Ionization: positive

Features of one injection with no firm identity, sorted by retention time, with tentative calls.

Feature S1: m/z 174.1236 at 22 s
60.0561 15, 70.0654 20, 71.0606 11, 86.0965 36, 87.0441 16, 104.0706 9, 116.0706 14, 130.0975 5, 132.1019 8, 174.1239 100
Ion C7H16N3O2+, likely [M+H]+ of C7H15N3O2; structure open. Confidence 0.87.
Peak formulas, by exact mass: 70.0654: C4H8N+ | 71.0606: C3H7N2+ | 86.0965: C5H12N+ (C2H4N2O2 lost) | 87.0441: C4H7O2+ (C3H9N3 lost) | 104.0706: C4H10NO2+ (C3H6N2 lost) | 116.0706: C5H10NO2+ (C2H6N2 lost) | 130.0975: C5H12N3O+ (C2H4O lost) | 132.1019: C6H14NO2+ (CH2N2 lost) | 174.1239: precursor

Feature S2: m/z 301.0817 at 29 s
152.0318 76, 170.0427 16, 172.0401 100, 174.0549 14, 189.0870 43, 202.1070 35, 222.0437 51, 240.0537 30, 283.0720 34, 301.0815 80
[M+Na]+ of C10H18N2O5S; best candidate, uncertain: gamma-Glutamylmethionine, CSCCC(NC(=O)CCC(N)C(=O)O)C(=O)O. Class: Carboxylic acids and derivatives. This scan alone may not settle the call. Confidence 0.55.
Structure candidates for C10H18N2O5S [M+Na]+, most likely first: gamma-Glutamylmethionine, CSCCC(NC(=O)CCC(N)C(=O)O)C(=O)O: 0.55 | not listed: 0.45
Peak formulas, by exact mass: 152.0318: C5H7NNaO3+ | 170.0427: C5H9NNaO4+ | 172.0401: C5H11NNaO2S+ | 189.0870: C7H13N2O4+ | 202.1070: C9H16NO4+ (CH2NNaOS lost) | 222.0437: C7H12NO5S+ (C3H6NNa lost) | 283.0720: C10H16N2NaO4S+ (H2O lost) | 301.0815: precursor

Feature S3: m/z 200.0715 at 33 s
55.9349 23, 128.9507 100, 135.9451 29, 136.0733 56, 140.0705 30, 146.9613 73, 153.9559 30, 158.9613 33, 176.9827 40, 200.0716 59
Probably not a sample metabolite as such: iron adduct ion, FeC6H16N4+. Confidence 0.95.

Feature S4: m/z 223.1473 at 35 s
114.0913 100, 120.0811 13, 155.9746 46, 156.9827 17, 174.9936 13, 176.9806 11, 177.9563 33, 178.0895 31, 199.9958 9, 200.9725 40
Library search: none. Formula: undetermined. Losses from the precursor: C2H7N to 178.0895.

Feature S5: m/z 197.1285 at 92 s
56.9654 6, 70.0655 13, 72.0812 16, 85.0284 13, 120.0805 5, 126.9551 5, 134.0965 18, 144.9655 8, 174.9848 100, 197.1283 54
Tentative composition C10H17N2O2+.

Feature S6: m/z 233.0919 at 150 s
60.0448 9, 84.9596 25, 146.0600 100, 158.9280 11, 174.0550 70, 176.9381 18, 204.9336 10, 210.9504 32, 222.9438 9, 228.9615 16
Ion C12H13N2O3+, likely [M+H]+ of C12H12N2O3; structure open. Confidence 0.81.
Structure candidates, most likely first: CC(=O)NC1CC(=O)c2ccccc2NC1=O as [M+H]+ (in silico): 0.16 | CC(=O)NC(=O)Cc1c[nH]c2ccc(O)cc12 as [M+H]+ (in silico): 0.05 | 2-acetamido-4-(2-aminophenyl)-4-oxobutanoic acid, CC(=O)NC(CC(=O)c1ccccc1N)C(=O)O as [M+H-H2O]+: 0.04 | not listed: 0.75
Peak formulas, by exact mass: 60.0448: C2H6NO+ | 146.0600: C9H8NO+ (C3H5NO2 lost) | 174.0550: C10H8NO2+ (C2H5NO lost)

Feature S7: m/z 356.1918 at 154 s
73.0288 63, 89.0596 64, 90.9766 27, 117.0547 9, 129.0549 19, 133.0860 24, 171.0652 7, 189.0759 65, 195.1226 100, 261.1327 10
Ion C14H30NO9+, likely [M+NH4]+ of C14H26O9; structure open. Confidence 0.73.
Structure candidates for C14H26O9 [M+NH4]+, most likely first: O=C(O)CCOCCOCCOCCOCCOCCC(=O)O: 0.39 | O=C(O)CCOCCOCCOC(=O)CCOCCOCCO: 0.04 | COC(=O)COCCOCCOCCOCCOCCC(=O)O: 0.03 | not listed: 0.54
Peak formulas, by exact mass: 73.0288: C3H5O2+ | 89.0596: C4H9O2+ | 117.0547: C5H9O3+ | 129.0549: C6H9O3+ | 133.0860: C6H13O3+ | 171.0652: C8H11O4+ | 189.0759: C8H13O5+ | 195.1226: C8H19O5+ | 261.1327: C12H21O6+ (C2H9NO3 lost)

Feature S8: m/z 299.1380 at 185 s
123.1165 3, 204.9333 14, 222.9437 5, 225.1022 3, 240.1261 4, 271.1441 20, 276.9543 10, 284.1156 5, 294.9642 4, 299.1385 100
Tentative composition C17H19N2O3+. Possibly formed in the source. Confidence 0.82.
Peak formulas, by exact mass: 123.1165: C9H15+ | 225.1022: C14H13N2O+ (C3H6O2 lost) | 240.1261: C15H16N2O+• | 271.1441: C16H19N2O2+ (CO lost) | 284.1156: C16H16N2O3+• | 299.1385: precursor

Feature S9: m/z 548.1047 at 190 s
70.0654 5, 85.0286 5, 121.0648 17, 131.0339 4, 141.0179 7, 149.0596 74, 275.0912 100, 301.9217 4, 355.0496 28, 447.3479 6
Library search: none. Formula candidates: C24H22NO14+ (score 0.56, explains 82%); C16H28N3O14P2+ (score 0.38, explains 87%). Top candidate: [M+NH4]+ of C24H18O14. Assuming C24H22NO14+: fragments: 355.0496 C11H15O13+, 275.0912 C15H15O5+, 149.0596 C9H9O2+, 141.0179 C6H5O4+, 131.0339 C5H7O4+, 121.0648 C8H9O+, 85.0286 C4H5O2+.

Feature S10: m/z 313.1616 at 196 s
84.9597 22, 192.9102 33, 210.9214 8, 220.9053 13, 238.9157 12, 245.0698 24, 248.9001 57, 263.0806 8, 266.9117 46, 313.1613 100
Tentative composition C14H26NaO6+. This ion alone may not settle the call. Much of the strong signal is not assigned to this ion.

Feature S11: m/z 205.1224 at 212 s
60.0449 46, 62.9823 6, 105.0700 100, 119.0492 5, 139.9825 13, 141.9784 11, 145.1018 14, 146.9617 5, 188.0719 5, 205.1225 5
Tentative composition C13H17O2+. Possibly formed in the source. Confidence 0.56.
Peak formulas, by exact mass: 105.0700: C8H9+ | 119.0492: C8H7O+ (C5H10O lost) | 145.1018: C11H13+ (C2H4O2 lost) | 205.1225: precursor

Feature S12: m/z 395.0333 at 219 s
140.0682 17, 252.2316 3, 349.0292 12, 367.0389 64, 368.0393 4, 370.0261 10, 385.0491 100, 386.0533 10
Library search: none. Formula: undetermined. Losses from the precursor: CO to 367.0389, CH2O2 to 349.0292.

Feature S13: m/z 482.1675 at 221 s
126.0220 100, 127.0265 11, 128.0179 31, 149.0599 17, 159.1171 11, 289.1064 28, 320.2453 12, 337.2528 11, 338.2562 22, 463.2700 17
Tentative composition C22H28NO11+. This scan alone may not settle the call. Much of the strong signal is not assigned to this ion.

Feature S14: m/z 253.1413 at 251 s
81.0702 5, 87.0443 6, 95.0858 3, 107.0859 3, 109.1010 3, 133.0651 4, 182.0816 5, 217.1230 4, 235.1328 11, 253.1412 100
Ion formula C12H22NaO4+; adduct and structure open. This ion alone may not settle the call.

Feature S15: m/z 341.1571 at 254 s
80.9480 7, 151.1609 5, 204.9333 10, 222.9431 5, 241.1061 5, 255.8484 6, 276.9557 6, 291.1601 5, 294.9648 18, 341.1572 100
Tentative composition C15H26NaO7+. This spectrum alone may not be enough to confirm it.

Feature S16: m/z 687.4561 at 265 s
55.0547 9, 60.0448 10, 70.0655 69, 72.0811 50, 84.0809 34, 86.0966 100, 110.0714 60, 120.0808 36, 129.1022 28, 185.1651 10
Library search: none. Formula: undetermined. Small ions: 129.1022 C6H13N2O+, 120.0808 C8H10N+, 110.0714 C5H8N3+, 86.0966 C5H12N+, 84.0809 C5H10N+, 72.0811 C4H10N+, 70.0655 C4H8N+, 60.0448 C2H6NO+, 55.0547 C4H7+.

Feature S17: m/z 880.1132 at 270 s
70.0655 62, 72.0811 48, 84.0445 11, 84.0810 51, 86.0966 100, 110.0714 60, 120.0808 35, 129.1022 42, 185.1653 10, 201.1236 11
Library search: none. Formula: undetermined. Small ions: 129.1022 C6H13N2O+, 120.0808 C8H10N+, 110.0714 C5H8N3+, 86.0966 C5H12N+, 84.0810 C5H10N+, 84.0445 C4H6NO+, 72.0811 C4H10N+, 70.0655 C4H8N+.

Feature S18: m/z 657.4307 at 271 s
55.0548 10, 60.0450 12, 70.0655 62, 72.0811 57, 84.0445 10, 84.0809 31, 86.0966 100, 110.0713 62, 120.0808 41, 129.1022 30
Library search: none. Formula: undetermined. Small ions: 129.1022 C6H13N2O+, 120.0808 C8H10N+, 110.0713 C5H8N3+, 86.0966 C5H12N+, 84.0809 C5H10N+, 84.0445 C4H6NO+, 72.0811 C4H10N+, 70.0655 C4H8N+, 60.0450 C2H6NO+, 55.0548 C4H7+.

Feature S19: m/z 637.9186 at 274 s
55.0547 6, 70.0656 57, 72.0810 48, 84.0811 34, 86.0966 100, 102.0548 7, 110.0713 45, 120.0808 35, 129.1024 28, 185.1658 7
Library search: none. Formula: undetermined. Small ions: 129.1024 C6H13N2O+, 120.0808 C8H10N+, 110.0713 C5H8N3+, 102.0548 C4H8NO2+, 86.0966 C5H12N+, 84.0811 C5H10N+, 72.0810 C4H10N+, 70.0656 C4H8N+, 55.0547 C4H7+.

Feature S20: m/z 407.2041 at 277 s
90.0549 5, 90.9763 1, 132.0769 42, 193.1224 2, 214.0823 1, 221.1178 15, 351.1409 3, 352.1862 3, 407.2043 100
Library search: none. Formula: undetermined. Small ions: 90.0549 C3H8NO2+.

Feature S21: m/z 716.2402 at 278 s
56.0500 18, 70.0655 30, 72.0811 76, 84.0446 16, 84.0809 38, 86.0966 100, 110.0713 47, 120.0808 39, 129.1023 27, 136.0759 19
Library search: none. Formula: undetermined. Small ions: 136.0759 C8H10NO+, 129.1023 C6H13N2O+, 120.0808 C8H10N+, 110.0713 C5H8N3+, 86.0966 C5H12N+, 84.0809 C5H10N+, 84.0446 C4H6NO+, 72.0811 C4H10N+, 70.0655 C4H8N+, 56.0500 C3H6N+.

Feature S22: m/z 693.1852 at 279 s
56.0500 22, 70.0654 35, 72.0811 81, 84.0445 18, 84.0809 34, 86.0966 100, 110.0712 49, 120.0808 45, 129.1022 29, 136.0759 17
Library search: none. Formula: undetermined. Small ions: 136.0759 C8H10NO+, 129.1022 C6H13N2O+, 120.0808 C8H10N+, 110.0712 C5H8N3+, 86.0966 C5H12N+, 84.0809 C5H10N+, 84.0445 C4H6NO+, 72.0811 C4H10N+, 70.0654 C4H8N+, 56.0500 C3H6N+.

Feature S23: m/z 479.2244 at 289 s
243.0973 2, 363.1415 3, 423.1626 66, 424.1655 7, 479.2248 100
Tentative composition C23H36NaO9+. This ion alone may not settle the call. Confidence 0.53.
Peak formulas, by exact mass: 363.1415: C17H24NaO7+ | 423.1626: C19H28NaO9+ (C4H8 lost) | 479.2248: precursor

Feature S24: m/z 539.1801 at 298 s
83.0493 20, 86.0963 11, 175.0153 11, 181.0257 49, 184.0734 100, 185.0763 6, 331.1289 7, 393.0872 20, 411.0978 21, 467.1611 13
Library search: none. Formula: undetermined. Small ions: 86.0963 C5H12N+, 83.0493 C5H7O+.

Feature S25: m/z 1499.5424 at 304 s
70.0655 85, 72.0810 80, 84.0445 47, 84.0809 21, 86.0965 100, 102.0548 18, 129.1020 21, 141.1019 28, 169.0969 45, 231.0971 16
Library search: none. Formula: undetermined. Small ions: 102.0548 C4H8NO2+, 86.0965 C5H12N+, 84.0809 C5H10N+, 84.0445 C4H6NO+, 72.0810 C4H10N+, 70.0655 C4H8N+.

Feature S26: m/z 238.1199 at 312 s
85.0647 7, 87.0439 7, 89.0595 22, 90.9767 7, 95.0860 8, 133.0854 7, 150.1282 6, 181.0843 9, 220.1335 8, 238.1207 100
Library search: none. Formula: undetermined. Small ions: 150.1282 C10H16N+, 95.0860 C7H11+, 89.0595 C4H9O2+, 87.0439 C4H7O2+, 85.0647 C5H9O+.

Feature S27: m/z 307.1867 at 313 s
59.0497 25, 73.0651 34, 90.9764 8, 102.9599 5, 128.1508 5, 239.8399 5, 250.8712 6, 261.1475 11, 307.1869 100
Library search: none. Formula: undetermined. Small ions: 73.0651 C4H9O+, 59.0497 C3H7O+.

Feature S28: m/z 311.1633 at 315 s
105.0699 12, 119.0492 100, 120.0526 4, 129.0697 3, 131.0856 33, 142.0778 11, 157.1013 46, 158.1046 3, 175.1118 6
Tentative composition C20H23O3+. This scan alone may not settle the call. Confidence 0.76.
Peak formulas, by exact mass: 105.0699: C8H9+ | 119.0492: C8H7O+ | 131.0856: C10H11+ | 142.0778: C11H10+• | 157.1013: C12H13+ | 175.1118: C12H15O+

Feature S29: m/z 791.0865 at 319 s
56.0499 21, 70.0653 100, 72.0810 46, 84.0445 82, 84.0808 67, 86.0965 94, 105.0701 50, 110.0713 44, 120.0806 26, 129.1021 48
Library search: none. Formula: undetermined. Small ions: 120.0806 C8H10N+, 110.0713 C5H8N3+, 105.0701 C8H9+, 86.0965 C5H12N+, 84.0808 C5H10N+, 84.0445 C4H6NO+, 72.0810 C4H10N+, 70.0653 C4H8N+, 56.0499 C3H6N+.

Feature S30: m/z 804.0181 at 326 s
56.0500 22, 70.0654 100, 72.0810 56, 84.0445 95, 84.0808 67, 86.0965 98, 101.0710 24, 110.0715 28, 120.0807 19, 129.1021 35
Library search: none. Formula: undetermined. Small ions: 120.0807 C8H10N+, 101.0710 C4H9N2O+, 86.0965 C5H12N+, 84.0808 C5H10N+, 84.0445 C4H6NO+, 72.0810 C4H10N+, 70.0654 C4H8N+, 56.0500 C3H6N+.
